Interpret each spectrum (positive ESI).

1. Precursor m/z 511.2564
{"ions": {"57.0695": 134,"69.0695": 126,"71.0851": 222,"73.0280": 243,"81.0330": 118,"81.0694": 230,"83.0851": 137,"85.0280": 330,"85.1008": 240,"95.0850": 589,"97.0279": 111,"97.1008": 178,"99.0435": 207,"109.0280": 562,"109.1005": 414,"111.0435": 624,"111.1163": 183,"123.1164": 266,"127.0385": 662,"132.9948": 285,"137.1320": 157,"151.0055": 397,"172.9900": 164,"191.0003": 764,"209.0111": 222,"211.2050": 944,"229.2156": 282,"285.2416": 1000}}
Tentatively the lipid SQMG 14:0 (C23H44O11S, [M+H-H2O]+). Observed at 8.9 min.
Fragment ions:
m/z 285.2416 C17H33O3+
m/z 229.2156 C14H29O2+
m/z 211.2050 C14H27O+
m/z 209.0111 C6H9O6S+
m/z 191.0003 C6H7O5S+
m/z 172.9900 C6H5O4S+
m/z 151.0055 C4H7O4S+
m/z 137.1320 C10H17+
m/z 132.9948 C4H5O3S+
m/z 127.0385 C6H7O3+
m/z 123.1164 C9H15+
m/z 111.1163 C8H15+
m/z 111.0435 C6H7O2+
m/z 109.1005 C8H13+
m/z 109.0280 C6H5O2+
m/z 99.0435 C5H7O2+
m/z 97.1008 C7H13+
m/z 97.0279 C5H5O2+
m/z 95.0850 C7H11+
m/z 85.1008 C6H13+
m/z 85.0280 C4H5O2+
m/z 83.0851 C6H11+
m/z 81.0694 C6H9+
m/z 81.0330 C5H5O+
m/z 73.0280 C3H5O2+
m/z 71.0851 C5H11+
m/z 69.0695 C5H9+
m/z 57.0695 C4H9+

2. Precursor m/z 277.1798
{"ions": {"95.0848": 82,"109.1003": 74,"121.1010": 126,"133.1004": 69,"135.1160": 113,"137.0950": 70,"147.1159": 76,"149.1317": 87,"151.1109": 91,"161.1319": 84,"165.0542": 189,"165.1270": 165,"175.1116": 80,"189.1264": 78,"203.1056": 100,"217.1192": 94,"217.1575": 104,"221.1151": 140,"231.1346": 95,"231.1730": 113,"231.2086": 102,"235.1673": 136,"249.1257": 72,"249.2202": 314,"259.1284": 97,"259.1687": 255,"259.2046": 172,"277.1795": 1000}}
Likely formula C17H24O3 ([M+H]+, ion C17H25O3+). Observed at 9.0 min.
Fragment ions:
m/z 277.1795 precursor
m/z 259.1687 C17H23O2+ (loss of H2O)
m/z 235.1673 C15H23O2+ (loss of C2H2O)
m/z 231.1730 C16H23O+ (loss of CH2O2)
m/z 217.1575 C15H21O+ (loss of C2H4O2)
m/z 203.1056 C13H15O2+ (loss of C4H10O)
m/z 189.1264 C13H17O+ (loss of C4H8O2)
m/z 175.1116 C12H15O+ (loss of C5H10O2)
m/z 165.1270 C11H17O+ (loss of C6H8O2)
m/z 165.0542 C9H9O3+ (loss of C8H16)
m/z 161.1319 C12H17+ (loss of C5H8O3)
m/z 151.1109 C10H15O+ (loss of C7H10O2)
m/z 149.1317 C11H17+ (loss of C6H8O3)
m/z 147.1159 C11H15+ (loss of C6H10O3)
m/z 137.0950 C9H13O+ (loss of C8H12O2)
m/z 135.1160 C10H15+ (loss of C7H10O3)
m/z 133.1004 C10H13+ (loss of C7H12O3)
m/z 121.1010 C9H13+ (loss of C8H12O3)
m/z 109.1003 C8H13+ (loss of C9H12O3)
m/z 95.0848 C7H11+ (loss of C10H14O3)

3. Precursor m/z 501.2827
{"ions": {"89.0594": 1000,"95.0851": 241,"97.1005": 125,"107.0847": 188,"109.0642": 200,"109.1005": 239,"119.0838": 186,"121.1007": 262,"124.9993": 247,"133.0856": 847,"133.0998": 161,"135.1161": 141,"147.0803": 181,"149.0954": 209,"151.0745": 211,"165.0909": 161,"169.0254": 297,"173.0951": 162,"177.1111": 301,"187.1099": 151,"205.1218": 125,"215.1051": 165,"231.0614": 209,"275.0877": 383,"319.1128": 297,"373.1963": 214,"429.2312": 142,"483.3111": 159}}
Ion formula probably C27H42NaO7+. A better scan would help confirm this. Observed at 9.0 min.
Fragment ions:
m/z 373.1963 C20H30NaO5+ (loss of C7H12O2)
m/z 319.1128 C15H20NaO6+ (loss of C12H22O)
m/z 275.0877 C13H16NaO5+
m/z 231.0614 C11H12NaO4+
m/z 215.1051 C14H15O2+
m/z 205.1218 C13H17O2+
m/z 187.1099 C13H15O+
m/z 173.0951 C12H13O+
m/z 169.0254 C9H6NaO2+
m/z 165.0909 C10H13O2+
m/z 151.0745 C9H11O2+
m/z 149.0954 C10H13O+
m/z 147.0803 C10H11O+
m/z 135.1161 C10H15+
m/z 133.0998 C10H13+
m/z 121.1007 C9H13+
m/z 109.1005 C8H13+
m/z 109.0642 C7H9O+
m/z 107.0847 C8H11+
m/z 97.1005 C7H13+
m/z 95.0851 C7H11+

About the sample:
Source given for the study: environmental samples
Instrument: LTQ Orbitrap Elite
Material: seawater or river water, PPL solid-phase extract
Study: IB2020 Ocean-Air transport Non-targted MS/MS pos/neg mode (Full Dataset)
